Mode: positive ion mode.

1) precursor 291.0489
58.0509; 4 / 111.0313; 3 / 175.0015; 100 C5H4KN4O+ / 209.2052; 7 / 278.2648; 4 / 291.0485; 42 C10H12KN4O4+ precursor
Result: Likely formula C10H12N4O4 ([M+K]+, ion C10H12KN4O4+). Another ion of the same compound would help confirm this. Estimated probability 0.80. CE 30.

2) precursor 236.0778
152.0566; 100 C5H6N5O+ (C4H4O2 lost)
Result: Likely formula C9H9N5O3 ([M+H]+, ion C9H10N5O3+). Likely class: Imidazopyrimidines. Estimated probability 0.81. CE 30.
Ranked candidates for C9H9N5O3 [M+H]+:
N-(9-acetyl-6-oxo-1H-purin-2-yl)acetamide, CC(=O)Nc1nc2c(ncn2C(C)=O)c(=O)[nH]1: 8%
CC(=O)CC(=O)Nc1nc2nc[nH]c2c(=O)[nH]1 (in silico): 3%
other: 89%

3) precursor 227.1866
70.0657; 14 C4H8N+ / 72.0814; 35 C4H10N+ / 84.0813; 100 C5H10N+ / 86.0969; 9 C5H12N+ / 98.0604; 12 C5H8NO+ / 100.0760; 6 C5H10NO+ /
103.1233; 5 C5H15N2+ / 131.1177; 17 C6H15N2O+ (C5H8N2 lost) / 169.1329; 13 / 200.1755; 85 C10H22N3O+ (HCN lost)
Result: Likely formula C11H22N4O ([M+H]+, ion C11H23N4O+). Likely class: Carboxylic acids and derivatives. Estimated probability 0.84. CE 30.

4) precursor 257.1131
68.0067; 3 / 73.0289; 7 C3H5O2+ / 95.9866; 3 / 108.0446; 30 C6H6NO+ / 125.0710; 75 C6H9N2O+ / 167.0810; 6 C8H11N2O2+ (C3H6O3 lost) /
229.2732; 3 / 239.1027; 6 C11H15N2O4+ (H2O lost) / 240.0863; 12 C11H14NO5+ (NH3 lost) / 246.2592; 3 / 257.1126; 100 C11H17N2O5+ precursor
Result: [M+H]+ of C11H16N2O5; best candidate, uncertain: 1-(beta-Ribofuranosyl)-1,4-dihydronicotinamide, NC(=O)C1=CN(C2OC(CO)C(O)C2O)C=CC1. Estimated probability 0.54. CE 30.
Ranked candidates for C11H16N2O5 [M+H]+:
1-(beta-Ribofuranosyl)-1,4-dihydronicotinamide, NC(=O)C1=CN(C2OC(CO)C(O)C2O)C=CC1: 54%
NC(=O)C1=CN(C2(O)COC(CO)C2O)C=CC1: 3%
other: 43%

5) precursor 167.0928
81.0452; 31 C4H5N2+ (C3H6N2O lost) / 122.0713; 42 C6H8N3+ (CH3NO lost) / 139.0977; 65 C6H11N4+ (CO lost) / 140.0816; 3 C6H10N3O+ (HCN lost) / 149.0232; 2 / 167.0925; 100 C7H11N4O+ precursor
Result: [M+H]+ of C7H10N4O; best candidate, uncertain: 4-amino-5-formamidomethyl-2-methylpyrimidine, Cc1ncc(CNC=O)c(N)n1. Estimated probability 0.65. CE 30.
Ranked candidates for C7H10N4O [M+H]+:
4-amino-5-formamidomethyl-2-methylpyrimidine, Cc1ncc(CNC=O)c(N)n1: 65%
other: 35%

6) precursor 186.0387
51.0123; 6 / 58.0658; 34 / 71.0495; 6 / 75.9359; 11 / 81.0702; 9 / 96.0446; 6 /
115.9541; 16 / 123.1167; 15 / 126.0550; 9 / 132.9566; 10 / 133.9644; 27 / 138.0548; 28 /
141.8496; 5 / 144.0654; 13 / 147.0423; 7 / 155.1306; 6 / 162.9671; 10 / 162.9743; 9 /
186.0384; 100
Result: Ion formula C6H5N5NaO+; adduct and structure open. Another ion of the same compound would help confirm this. Much of the strong signal is not assigned to this ion. CE 30.

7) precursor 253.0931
137.0457; 100 C5H5N4O+
Result: Likely formula C10H12N4O4 ([M+H]+, ion C10H13N4O4+). Estimated probability 0.86. CE 30.
Ranked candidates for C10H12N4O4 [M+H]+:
Deoxyinosine, O=c1[nH]cnc2c1ncn2C1CC(O)C(CO)O1: 21%
O=c1[nH]cnc2c1ncn2C1OC(CO)CC1O: 5%
other: 74%

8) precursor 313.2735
54.9912; 2 / 57.0341; 8 C3H5O+ / 57.0705; 35 C4H9+ / 63.8978; 2 / 67.0548; 6 C5H7+ / 69.0704; 5 C5H9+ /
71.0861; 26 C5H11+ / 81.0703; 8 C6H9+ / 83.0859; 5 C6H11+ / 85.1016; 13 C6H13+ / 95.0860; 15 C7H11+ / 97.1015; 4 C7H13+ /
109.1013; 6 C8H13+ / 120.0808; 3 / 123.1169; 4 C9H15+ / 147.0828; 2 / 160.1216; 2 / 200.7823; 2 /
239.2377; 3 C16H31O+ (C3H6O2 lost) / 257.2471; 4 / 313.2731; 100 C19H37O3+ precursor
Result: Likely the lipid MG 16:0 (C19H38O4, [M+H-H2O]+). Estimated probability 0.83. CE 30.
